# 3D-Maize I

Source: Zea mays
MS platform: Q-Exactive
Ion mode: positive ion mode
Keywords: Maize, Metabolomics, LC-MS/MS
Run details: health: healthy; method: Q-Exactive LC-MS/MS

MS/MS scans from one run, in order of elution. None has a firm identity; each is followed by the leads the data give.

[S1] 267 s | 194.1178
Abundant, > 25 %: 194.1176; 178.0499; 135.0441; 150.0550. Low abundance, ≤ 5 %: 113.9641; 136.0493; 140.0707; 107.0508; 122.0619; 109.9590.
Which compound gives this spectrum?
Ion C11H16NO2+, likely [M+H]+ of C11H15NO2; structure open. This scan alone may not settle the call.
Peaks: m/z 194.1176 precursor; m/z 150.0550 C8H8NO2+; m/z 140.0707 C7H10NO2+; m/z 135.0441 C8H7O2+

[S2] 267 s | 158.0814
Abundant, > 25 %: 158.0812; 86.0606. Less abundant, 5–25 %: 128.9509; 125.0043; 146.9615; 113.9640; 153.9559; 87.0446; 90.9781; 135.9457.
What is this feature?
Tentative composition C7H12NO3+. This ion alone may not settle the call.

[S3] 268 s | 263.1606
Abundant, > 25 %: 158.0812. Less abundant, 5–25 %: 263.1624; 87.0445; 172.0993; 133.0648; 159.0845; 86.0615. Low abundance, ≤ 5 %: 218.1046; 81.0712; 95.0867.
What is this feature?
Tentative composition C11H23N2O5+. This scan alone may not settle the call.
Peaks: m/z 263.1624 precursor; m/z 172.0993 C11H12N2+•; m/z 158.0812 C7H12NO3+; m/z 133.0648 C9H9O+; m/z 87.0445 C4H7O2+

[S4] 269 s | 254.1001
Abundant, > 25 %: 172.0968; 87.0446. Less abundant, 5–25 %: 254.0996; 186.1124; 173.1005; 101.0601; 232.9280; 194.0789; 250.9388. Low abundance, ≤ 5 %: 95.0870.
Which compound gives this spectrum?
[M+Na]+ of C10H17NO5; best candidate, uncertain: 2-[acetyl(2-acetyloxyethyl)amino]ethyl acetate, CC(=O)OCCN(CCOC(C)=O)C(C)=O. Likely class: Carboxylic acids and derivatives.
Peaks: m/z 254.0996 precursor; m/z 194.0789 C8H13NNaO3+; m/z 186.1124 C9H16NO3+; m/z 172.0968 C8H14NO3+; m/z 101.0601 C5H9O2+; m/z 87.0446 C4H7O2+
Chance of each structure for C10H17NO5 [M+Na]+: 2-[acetyl(2-acetyloxyethyl)amino]ethyl acetate, CC(=O)OCCN(CCOC(C)=O)C(C)=O: 64%; not listed: 36%

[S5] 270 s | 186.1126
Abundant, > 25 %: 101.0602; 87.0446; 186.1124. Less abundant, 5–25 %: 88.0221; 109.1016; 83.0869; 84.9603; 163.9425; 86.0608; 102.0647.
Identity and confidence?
Tentative composition C9H16NO3+.
Peaks: m/z 186.1124 precursor; m/z 109.1016 C8H13+; m/z 101.0602 C5H9O2+; m/z 87.0446 C4H7O2+; m/z 86.0608 C4H8NO+

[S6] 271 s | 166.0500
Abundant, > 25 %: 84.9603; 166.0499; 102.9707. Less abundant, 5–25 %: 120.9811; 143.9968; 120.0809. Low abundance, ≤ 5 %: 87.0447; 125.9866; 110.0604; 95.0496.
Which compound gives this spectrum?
Likely calcium adduct ion: CaC2H12N3O3+.

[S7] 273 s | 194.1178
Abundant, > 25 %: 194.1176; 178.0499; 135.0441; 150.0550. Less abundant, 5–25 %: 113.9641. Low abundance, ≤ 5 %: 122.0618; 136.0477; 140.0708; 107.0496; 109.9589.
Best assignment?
Composition C11H16NO2+; not identified further.
Peaks: m/z 194.1176 precursor; m/z 150.0550 C8H8NO2+; m/z 140.0708 C7H10NO2+; m/z 135.0441 C8H7O2+; m/z 107.0496 C7H7O+

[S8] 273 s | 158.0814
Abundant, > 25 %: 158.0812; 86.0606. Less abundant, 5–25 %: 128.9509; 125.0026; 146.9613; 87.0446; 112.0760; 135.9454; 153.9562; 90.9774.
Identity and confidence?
Composition C7H12NO3+; not identified further. This ion alone may not settle the call.

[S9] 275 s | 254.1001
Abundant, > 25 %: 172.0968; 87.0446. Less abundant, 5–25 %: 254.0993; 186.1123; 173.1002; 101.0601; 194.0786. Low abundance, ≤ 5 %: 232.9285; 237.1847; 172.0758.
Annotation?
[M+Na]+ of C10H17NO5; best candidate, uncertain: 2-[acetyl(2-acetyloxyethyl)amino]ethyl acetate, CC(=O)OCCN(CCOC(C)=O)C(C)=O.
Peaks: m/z 254.0993 precursor; m/z 194.0786 C8H13NNaO3+; m/z 186.1123 C9H16NO3+; m/z 172.0968 C8H14NO3+; m/z 101.0601 C5H9O2+; m/z 87.0446 C4H7O2+
Chance of each structure for C10H17NO5 [M+Na]+: 2-[acetyl(2-acetyloxyethyl)amino]ethyl acetate, CC(=O)OCCN(CCOC(C)=O)C(C)=O: 64%; not listed: 36%

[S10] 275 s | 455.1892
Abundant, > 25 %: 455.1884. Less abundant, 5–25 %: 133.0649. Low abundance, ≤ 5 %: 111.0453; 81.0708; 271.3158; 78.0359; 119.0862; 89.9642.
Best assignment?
[M+Na]+ of C20H32O10; best candidate, uncertain: 1,4,7,14,17,20-hexaoxacyclohexacosane-8,13,21,26-tetrone, O=C1CCCCC(=O)OCCOCCOC(=O)CCCCC(=O)OCCOCCO1. This ion alone may not settle the call.
Peaks: m/z 455.1884 precursor; m/z 133.0649 C9H9O+; m/z 111.0453 C6H7O2+

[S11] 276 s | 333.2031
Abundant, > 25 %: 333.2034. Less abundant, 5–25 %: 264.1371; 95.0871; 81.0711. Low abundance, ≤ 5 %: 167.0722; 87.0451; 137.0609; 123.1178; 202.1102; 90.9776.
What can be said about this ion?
Tentative composition C18H30NaO4+. This scan alone may not settle the call.

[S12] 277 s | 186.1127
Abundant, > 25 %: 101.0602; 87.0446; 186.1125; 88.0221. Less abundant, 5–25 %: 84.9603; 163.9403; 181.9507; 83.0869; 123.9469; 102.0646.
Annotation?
Tentative composition C9H16NO3+.
Peaks: m/z 186.1125 precursor; m/z 101.0602 C5H9O2+; m/z 87.0446 C4H7O2+

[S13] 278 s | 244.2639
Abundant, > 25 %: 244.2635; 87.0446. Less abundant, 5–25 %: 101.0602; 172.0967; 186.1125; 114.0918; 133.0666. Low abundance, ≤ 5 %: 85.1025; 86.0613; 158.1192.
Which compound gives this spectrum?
Formula: undetermined. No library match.

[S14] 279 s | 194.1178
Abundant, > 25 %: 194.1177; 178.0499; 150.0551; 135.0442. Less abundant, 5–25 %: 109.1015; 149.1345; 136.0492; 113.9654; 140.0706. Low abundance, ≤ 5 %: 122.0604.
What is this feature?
Composition C11H16NO2+; not identified further.
Peaks: m/z 194.1177 precursor; m/z 150.0551 C8H8NO2+; m/z 140.0706 C7H10NO2+; m/z 135.0442 C8H7O2+; m/z 122.0604 C7H8NO+; m/z 109.1015 C8H13+

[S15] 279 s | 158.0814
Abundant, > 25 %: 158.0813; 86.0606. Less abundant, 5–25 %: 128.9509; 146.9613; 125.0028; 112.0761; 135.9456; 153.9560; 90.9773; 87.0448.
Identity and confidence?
Reads as inorganic or metal-containing ion. This scan alone may not settle the call.
